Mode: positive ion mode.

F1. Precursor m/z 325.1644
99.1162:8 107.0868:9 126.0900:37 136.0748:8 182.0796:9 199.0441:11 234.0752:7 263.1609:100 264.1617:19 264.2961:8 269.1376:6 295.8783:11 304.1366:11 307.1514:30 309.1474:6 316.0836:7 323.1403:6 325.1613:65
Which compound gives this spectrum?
Tentative composition C15H26NaO6+. A better scan would help confirm this. Retention time: 2.9 min.
Fragment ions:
- 325.1613 C15H26NaO6+ precursor
- 307.1514 C15H24NaO5+ (loss of H2O)
- 263.1609 C14H24NaO3+ (loss of CH2O3)
- 99.1162 C7H15+

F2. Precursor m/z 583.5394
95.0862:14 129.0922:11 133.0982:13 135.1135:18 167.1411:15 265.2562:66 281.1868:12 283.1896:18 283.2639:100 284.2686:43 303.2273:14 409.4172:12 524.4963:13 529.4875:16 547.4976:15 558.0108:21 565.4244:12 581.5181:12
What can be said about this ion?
Tentative composition C35H71N2O4+. A better scan would help confirm this. Retention time: 9.6 min.

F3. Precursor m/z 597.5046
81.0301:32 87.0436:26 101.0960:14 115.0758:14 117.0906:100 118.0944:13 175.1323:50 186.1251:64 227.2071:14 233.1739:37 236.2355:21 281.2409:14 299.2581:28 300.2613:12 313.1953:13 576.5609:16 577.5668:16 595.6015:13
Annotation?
By mass alone: 115.0758 C6H11O2+, 87.0436 C4H7O2+. No confident formula. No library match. Retention time: 9.2 min.

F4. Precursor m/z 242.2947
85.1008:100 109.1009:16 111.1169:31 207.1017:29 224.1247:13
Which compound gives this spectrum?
No confident formula. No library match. Retention time: 9.8 min.

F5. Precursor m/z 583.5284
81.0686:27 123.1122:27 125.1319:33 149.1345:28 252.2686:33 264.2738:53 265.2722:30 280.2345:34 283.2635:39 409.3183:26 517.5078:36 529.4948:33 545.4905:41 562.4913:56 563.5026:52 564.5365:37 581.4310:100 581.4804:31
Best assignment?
Tentative composition C36H71O5+. Retention time: 8.9 min.

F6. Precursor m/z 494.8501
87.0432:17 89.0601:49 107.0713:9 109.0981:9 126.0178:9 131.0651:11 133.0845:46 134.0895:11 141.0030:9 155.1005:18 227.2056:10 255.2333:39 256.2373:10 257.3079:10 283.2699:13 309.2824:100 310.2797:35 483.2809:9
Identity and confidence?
By mass alone: 126.0178 C5H4NO3+, 107.0713 C4H11O3+, 89.0601 C4H9O2+, 87.0432 C4H7O2+. No confident formula. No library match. Retention time: 7.4 min.

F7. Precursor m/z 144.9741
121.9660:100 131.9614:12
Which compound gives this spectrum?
Likely inorganic or metal-containing ion. Retention time: 10.5 min.

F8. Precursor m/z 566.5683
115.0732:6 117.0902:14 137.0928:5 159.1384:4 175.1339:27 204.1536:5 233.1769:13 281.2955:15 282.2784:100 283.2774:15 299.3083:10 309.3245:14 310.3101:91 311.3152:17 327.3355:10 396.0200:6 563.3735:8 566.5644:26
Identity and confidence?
Likely N-[2-(hexadecanoylamino)ethyl]octadecanamide, CCCCCCCCCCCCCCCCCC(=O)NCCNC(=O)CCCCCCCCCCCCCCC or a close isomer (C36H72N2O2, [M+H]+). Class: Fatty Acyls. What was isolated is the M+1 isotope of that ion. Retention time: 9.0 min.

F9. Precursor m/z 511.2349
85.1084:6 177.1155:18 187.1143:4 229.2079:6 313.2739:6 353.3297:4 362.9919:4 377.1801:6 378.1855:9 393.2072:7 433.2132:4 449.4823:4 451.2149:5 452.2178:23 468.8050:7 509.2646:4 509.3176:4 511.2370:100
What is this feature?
Neutral losses: C2H4O2 to 451.2149. No confident formula. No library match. Retention time: 6.0 min.

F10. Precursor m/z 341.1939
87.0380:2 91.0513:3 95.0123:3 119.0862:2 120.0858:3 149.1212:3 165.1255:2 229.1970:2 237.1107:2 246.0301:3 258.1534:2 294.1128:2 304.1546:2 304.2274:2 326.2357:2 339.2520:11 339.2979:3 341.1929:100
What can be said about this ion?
By mass alone: 119.0862 C9H11+, 95.0123 C5H3O2+. No confident formula. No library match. Retention time: 5.6 min.

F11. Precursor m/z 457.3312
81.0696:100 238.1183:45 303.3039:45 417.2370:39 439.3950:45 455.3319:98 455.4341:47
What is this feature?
Tentative composition C29H45O4+. A better scan would help confirm this. Retention time: 9.7 min.

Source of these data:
Organism: Homo sapiens
MS platform: maXis
Preparation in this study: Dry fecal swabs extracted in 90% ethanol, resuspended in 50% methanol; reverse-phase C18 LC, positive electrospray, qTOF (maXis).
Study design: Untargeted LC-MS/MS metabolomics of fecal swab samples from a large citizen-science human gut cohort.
Material: feces
Extract: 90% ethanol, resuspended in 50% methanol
Clinical group: healthy
Data set: AmericanGut3K dataset
